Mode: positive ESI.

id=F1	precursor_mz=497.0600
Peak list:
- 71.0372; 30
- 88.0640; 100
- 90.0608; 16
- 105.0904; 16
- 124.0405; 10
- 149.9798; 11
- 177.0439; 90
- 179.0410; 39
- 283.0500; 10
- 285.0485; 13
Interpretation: No confident match or formula. tR 2.2 min. Energy setting: 35.

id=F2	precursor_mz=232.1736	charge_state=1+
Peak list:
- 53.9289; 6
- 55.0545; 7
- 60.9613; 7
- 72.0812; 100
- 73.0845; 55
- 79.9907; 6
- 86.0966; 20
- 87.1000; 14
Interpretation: Ion C11H23N2O3+, likely [M+H]+ of C11H22N2O3; structure open. Class: Carboxylic acids and derivatives. What was isolated is the M+1 isotope of that ion. tR 2.4 min. Energy setting: 35.

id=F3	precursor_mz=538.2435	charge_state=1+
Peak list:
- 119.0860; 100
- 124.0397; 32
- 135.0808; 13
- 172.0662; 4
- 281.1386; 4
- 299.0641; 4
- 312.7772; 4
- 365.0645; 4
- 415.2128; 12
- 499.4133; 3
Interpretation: Candidate ion formulas, none certain: C30H36NO8+, score 0.74. Under C30H36NO8+: main product ions: 415.2128 C24H31O6+, 135.0808 C9H11O+, 124.0397 C6H6NO2+, 119.0860 C9H11+. tR 2.5 min. Energy setting: 35.

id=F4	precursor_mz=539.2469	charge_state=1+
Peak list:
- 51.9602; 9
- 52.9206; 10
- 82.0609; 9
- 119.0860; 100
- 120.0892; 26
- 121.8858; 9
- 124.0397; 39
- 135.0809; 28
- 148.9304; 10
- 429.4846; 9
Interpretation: No confident match or formula. tR 2.5 min. Energy setting: 35.

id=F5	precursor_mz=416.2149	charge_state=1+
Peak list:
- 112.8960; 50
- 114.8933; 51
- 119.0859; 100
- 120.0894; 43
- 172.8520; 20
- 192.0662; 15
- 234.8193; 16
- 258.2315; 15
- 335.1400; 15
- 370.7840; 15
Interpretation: Composition C24H31O6+; not identified further. What was isolated is the M+1 isotope of that ion. tR 2.5 min. Energy setting: 35.

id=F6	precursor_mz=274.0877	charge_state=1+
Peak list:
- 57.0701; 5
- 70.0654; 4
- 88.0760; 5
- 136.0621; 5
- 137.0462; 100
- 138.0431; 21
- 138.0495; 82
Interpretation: Composition C10H9N8O2+; not identified further. What was isolated is the M+1 isotope of that ion. The spectrum may be mixed. tR 2.6 min. Energy setting: 35.

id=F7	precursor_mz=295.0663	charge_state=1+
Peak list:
- 50.4851; 4
- 53.1945; 4
- 67.9459; 4
- 69.3343; 4
- 73.1248; 5
- 108.4813; 4
- 159.0282; 100 C5H4N4NaO+
- 192.6941; 4
- 218.9969; 5
- 280.4725; 5
Interpretation: Composition C10H8N8NaO2+; not identified further. Another ion of the same compound would help confirm this. tR 2.6 min. Energy setting: 35.

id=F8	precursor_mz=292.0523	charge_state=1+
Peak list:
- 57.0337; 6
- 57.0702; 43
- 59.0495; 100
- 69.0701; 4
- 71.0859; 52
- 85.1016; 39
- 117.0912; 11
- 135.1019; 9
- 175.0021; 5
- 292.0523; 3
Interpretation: No annotation. The spectrum may be mixed. tR 2.7 min. Energy setting: 35.

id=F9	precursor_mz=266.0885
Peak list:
- 86.0036; 6
- 106.0112; 6
- 114.8935; 8
- 116.8912; 7
- 136.0623; 100 C5H6N5+
- 149.9823; 7
- 149.9922; 7
- 150.1217; 6
- 192.9536; 6
- 266.0894; 28 precursor
Interpretation: Ion C10H12N5O4+, likely [M+H]+ of C10H11N5O4; structure open. This scan alone may not settle the call. tR 2.9 min. Energy setting: 35.
Possible structures for C10H11N5O4 [M+H]+ (probability): 5'-dehydroadenosine, Nc1ncnc2c1ncn2C1OC(C=O)C(O)C1O, p=0.33; Adenosine dialdehyde, Nc1ncnc2c1ncn2C(C=O)OC(C=O)CO, p=0.11; Nc1ncnc2c1ncn2C1OC(CO)C2OOC21, p=0.04; 3'-oxo-adenosine, Nc1ncnc2c1ncn2C1OC(CO)C(=O)C1O, p=0.03; not listed, p=0.49

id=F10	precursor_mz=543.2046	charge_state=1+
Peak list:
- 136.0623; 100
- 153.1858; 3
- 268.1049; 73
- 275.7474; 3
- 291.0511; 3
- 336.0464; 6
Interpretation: No annotation. tR 2.9 min. Energy setting: 35.

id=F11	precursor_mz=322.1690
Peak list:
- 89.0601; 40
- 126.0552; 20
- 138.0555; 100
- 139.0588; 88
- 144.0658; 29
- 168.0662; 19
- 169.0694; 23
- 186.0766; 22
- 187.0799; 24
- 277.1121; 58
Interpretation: Composition C13H25N2O7+; not identified further. What was isolated is the M+1 isotope of that ion. tR 2.9 min. Energy setting: 35.

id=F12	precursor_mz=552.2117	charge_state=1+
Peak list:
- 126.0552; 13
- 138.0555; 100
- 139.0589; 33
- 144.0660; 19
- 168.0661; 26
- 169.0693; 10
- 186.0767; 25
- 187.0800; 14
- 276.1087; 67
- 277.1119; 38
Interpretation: Composition C22H35N2O14+; not identified further. What was isolated is the M+1 isotope of that ion. tR 3.0 min. Energy setting: 35.

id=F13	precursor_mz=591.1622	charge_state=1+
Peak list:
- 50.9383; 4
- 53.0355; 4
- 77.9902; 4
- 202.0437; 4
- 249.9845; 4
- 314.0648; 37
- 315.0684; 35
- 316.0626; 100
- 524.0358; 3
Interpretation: Candidate ion formulas, none certain: C30H27N2O11+, score 0.09. tR 3.0 min. Energy setting: 35.

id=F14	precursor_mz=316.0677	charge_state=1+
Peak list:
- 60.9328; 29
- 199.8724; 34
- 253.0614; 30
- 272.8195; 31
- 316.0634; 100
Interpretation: Reads as inorganic or metal-containing ion. The spectrum may be mixed. tR 3.0 min. Energy setting: 35.

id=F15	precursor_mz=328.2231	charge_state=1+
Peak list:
- 70.0655; 100 C4H8N+
- 75.8749; 12
- 86.0966; 25 C5H12N+
- 101.9862; 13
- 112.8959; 18
- 139.1031; 10
- 215.1400; 79 C10H19N2O3+
- 239.2147; 13
Interpretation: Ion C16H30N3O4+, likely [M+H]+ of C16H29N3O4; structure open. tR 3.1 min. Energy setting: 35.
Possible structures for C16H29N3O4 [M+H]+ (probability): Ile-Pro-Val, CCC(C)C(N)C(=O)N1CCCC1C(=O)NC(C(=O)O)C(C)C, p=0.13; not listed, p=0.87

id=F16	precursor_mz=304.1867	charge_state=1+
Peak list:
- 72.0812; 22 C4H10N+
- 81.0703; 16 C6H9+
- 84.0811; 10 C5H10N+
- 86.0969; 17 C5H12N+
- 102.0918; 100 C5H12NO+
- 103.0952; 40
- 123.1173; 18 C9H15+
- 124.1207; 15
- 187.1444; 12 C9H19N2O2+
- 230.9230; 11
Interpretation: Ion formula probably C13H26N3O5+. The call may need more than this one scan. The spectrum may be mixed. tR 3.1 min. Energy setting: 35.
Possible structures for C13H25N3O5 [M+H]+ (probability): Val-Ser-Val, CC(C)C(N)C(=O)NC(CO)C(=O)NC(C(=O)O)C(C)C, p=0.35; not listed, p=0.65

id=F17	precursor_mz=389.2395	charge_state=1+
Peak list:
- 55.0298; 30 C2H3N2+
- 72.0810; 100 C4H10N+
- 86.0966; 39 C5H12N+
- 137.8488; 30
- 149.9696; 28
- 149.9912; 35
- 158.9901; 31
- 171.1139; 27 C8H15N2O2+
- 254.9673; 42
- 328.0786; 28
Interpretation: Ion C17H33N4O6+, likely [M+H]+ of C17H32N4O6; structure open. The call may need more than this one scan. tR 3.1 min. Energy setting: 35.
Possible structures for C17H32N4O6 [M+H]+ (probability): CC(C)CC(NC(=O)C(NC(=O)CN)C(C)O)C(=O)NC(C(=O)O)C(C)C (in silico), p=0.12; not listed, p=0.88

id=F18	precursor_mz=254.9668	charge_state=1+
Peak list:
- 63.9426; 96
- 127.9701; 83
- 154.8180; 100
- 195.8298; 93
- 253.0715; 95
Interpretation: Reads as inorganic or metal-containing ion. tR 3.2 min. Energy setting: 35.

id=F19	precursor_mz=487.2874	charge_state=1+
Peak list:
- 72.0809; 27 C4H10N+
- 86.0969; 100 C5H12N+
- 112.8960; 23
- 141.0662; 28 C6H9N2O2+
- 185.1652; 46 C10H21N2O+
- 262.9493; 63
- 275.1359; 23 C10H19N4O5+
- 398.2420; 25 C18H32N5O5+ (C3H7NO2 lost)
- 402.3922; 19
- 487.2910; 50 precursor
Interpretation: Ion C21H39N6O7+, likely [M+H]+ of C21H38N6O7; structure open. Class: Polypeptides. This scan alone may not settle the call. tR 3.2 min. Energy setting: 35.

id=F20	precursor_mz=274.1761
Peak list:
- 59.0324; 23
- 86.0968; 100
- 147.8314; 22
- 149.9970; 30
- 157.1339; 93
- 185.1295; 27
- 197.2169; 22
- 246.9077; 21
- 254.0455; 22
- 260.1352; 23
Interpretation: Candidate ion formulas, none certain: C12H24N3O4+, score 0.18. tR 3.2 min. Energy setting: 35.

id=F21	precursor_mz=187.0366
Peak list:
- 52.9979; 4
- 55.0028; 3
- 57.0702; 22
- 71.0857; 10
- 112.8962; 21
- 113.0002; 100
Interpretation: Candidate ion formulas, none certain: C4H12O6P+, score 0.46. tR 3.2 min. Energy setting: 35.

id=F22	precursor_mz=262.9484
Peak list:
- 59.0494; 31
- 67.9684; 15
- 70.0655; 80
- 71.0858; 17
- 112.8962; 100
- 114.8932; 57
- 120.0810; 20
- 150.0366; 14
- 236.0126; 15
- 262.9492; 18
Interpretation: Not annotated. The spectrum may be mixed. tR 3.2 min. Energy setting: 35.

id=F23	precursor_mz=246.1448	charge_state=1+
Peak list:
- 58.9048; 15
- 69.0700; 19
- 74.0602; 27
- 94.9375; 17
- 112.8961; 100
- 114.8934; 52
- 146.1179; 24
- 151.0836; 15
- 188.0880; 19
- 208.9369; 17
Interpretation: Ion formula probably C10H20N3O4+. This scan alone may not settle the call. Some main peaks are unassigned, so the spectrum may be mixed. The spectrum may be mixed. tR 3.2 min. Energy setting: 35.

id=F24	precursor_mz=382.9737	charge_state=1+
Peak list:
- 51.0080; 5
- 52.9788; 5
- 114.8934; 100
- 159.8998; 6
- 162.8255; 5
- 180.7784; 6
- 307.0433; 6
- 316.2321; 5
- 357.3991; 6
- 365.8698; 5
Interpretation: Reads as inorganic or metal-containing ion. tR 3.4 min. Energy setting: 35.

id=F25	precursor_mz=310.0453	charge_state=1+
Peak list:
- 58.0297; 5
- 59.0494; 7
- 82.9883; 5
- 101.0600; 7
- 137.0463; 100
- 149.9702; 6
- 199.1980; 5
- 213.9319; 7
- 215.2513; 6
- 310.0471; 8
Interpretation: Unknown. tR 3.5 min. Energy setting: 35.

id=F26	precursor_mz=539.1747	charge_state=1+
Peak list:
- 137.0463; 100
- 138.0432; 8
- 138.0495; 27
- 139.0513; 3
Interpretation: Ion formula probably C20H25N8O10+. What was isolated is the M+2 isotope of that ion. tR 3.6 min. Energy setting: 35.

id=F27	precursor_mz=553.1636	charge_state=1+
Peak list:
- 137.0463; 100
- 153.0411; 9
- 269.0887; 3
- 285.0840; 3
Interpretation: Candidate ion formulas, none certain: C19H29N4O15+, score 0.12. tR 3.6 min. Energy setting: 35.

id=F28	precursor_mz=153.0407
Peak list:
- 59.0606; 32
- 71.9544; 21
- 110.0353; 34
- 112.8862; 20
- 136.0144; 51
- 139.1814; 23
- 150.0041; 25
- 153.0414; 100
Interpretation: Tentatively Oxypurinol, O=c1nc2[nH][nH]cc-2c(=O)[nH]1 (C5H4N4O2, [M+H]+). tR 3.6 min. Energy setting: 35.

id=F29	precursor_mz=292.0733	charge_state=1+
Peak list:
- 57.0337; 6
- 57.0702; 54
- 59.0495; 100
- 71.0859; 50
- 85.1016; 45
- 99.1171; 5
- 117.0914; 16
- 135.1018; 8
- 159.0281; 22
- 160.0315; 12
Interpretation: Composition C10H12N4NaO5+; not identified further. What was isolated is the M+1 isotope of that ion. The spectrum may be mixed. tR 3.7 min. Energy setting: 35.

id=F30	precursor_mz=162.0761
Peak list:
- 56.0498; 12 C3H6N+
- 84.0448; 100 C4H6NO+ (C2H6O3 lost)
- 85.0288; 3
- 102.0553; 12 C4H8NO2+ (C2H4O2 lost)
- 144.0662; 18 C6H10NO3+ (H2O lost)
Interpretation: Tentatively methyl glutamate, COC(=O)C(N)CCC(=O)O or a related isomer (C6H11NO4, [M+H]+). Class: Carboxylic acids and derivatives. tR 3.8 min. Energy setting: 35.
Possible structures for C6H11NO4 [M+H]+ (probability): methyl glutamate, COC(=O)C(N)CCC(=O)O, p=0.36; not listed, p=0.64

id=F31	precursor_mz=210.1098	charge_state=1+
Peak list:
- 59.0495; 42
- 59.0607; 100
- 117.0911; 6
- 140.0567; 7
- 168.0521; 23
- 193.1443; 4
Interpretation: Unassigned. tR 3.9 min. Energy setting: 35.

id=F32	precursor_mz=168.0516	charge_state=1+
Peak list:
- 54.0287; 28
- 59.9373; 24
- 67.1010; 27
- 70.0402; 25
- 112.0619; 34
- 113.0460; 100
- 123.0300; 26 C4H3N4O+ (CH3NO lost)
- 140.0568; 43
- 162.2100; 23
- 168.0525; 32 precursor
Interpretation: Ion C5H6N5O2+, likely [M+H]+ of C5H5N5O2; structure open. tR 3.9 min. Energy setting: 35.
Possible structures for C5H5N5O2 [M+H]+ (probability): Nc1c(=O)ncn2c(=O)[nH][nH]c12, p=0.10; 8-Hydroxy-guanine, Nc1nc(=O)c2[nH]c(=O)[nH]c2[nH]1, p=0.09; 2,8-Dihydroxyadenine, Nc1nc(O)nc2nc(O)[nH]c12, p=0.05; 8-amino-3,5-dihydropurine-2,6-dione, NC1=NC2C(=O)NC(=O)NC2=N1, p=0.04; not listed, p=0.72

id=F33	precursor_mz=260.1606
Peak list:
- 83.0606; 12 C4H7N2+
- 84.0447; 23 C4H6NO+
- 86.0968; 22 C5H12N+
- 112.0510; 42 C4H6N3O+
- 112.8962; 100
- 130.0505; 4 C5H8NO3+
- 132.1020; 9 C6H14NO2+
- 197.1290; 9 C10H17N2O2+ (CH5NO2 lost)
- 242.1507; 19 C11H20N3O3+ (H2O lost)
- 243.1344; 4 C11H19N2O4+ (NH3 lost)
Interpretation: Ion C11H22N3O4+, likely [M+H]+ of C11H21N3O4; structure open. Class: Carboxylic acids and derivatives. The spectrum may be mixed. tR 4.1 min. Energy setting: 35.

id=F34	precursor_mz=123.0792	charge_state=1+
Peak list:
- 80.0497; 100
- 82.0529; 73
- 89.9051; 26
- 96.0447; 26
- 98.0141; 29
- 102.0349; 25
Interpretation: Not annotated. tR 4.1 min. Energy setting: 35.

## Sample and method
Organism: Vibrio cholerae
Mass spectrometer: Thermo Fusion Orbitrap
Study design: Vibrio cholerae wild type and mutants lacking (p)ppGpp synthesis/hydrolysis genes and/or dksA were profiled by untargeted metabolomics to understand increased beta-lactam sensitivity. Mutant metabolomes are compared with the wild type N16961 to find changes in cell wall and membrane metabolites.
Strain: N16961 background
Material: bacterial cells
Method: hilic pos
Project: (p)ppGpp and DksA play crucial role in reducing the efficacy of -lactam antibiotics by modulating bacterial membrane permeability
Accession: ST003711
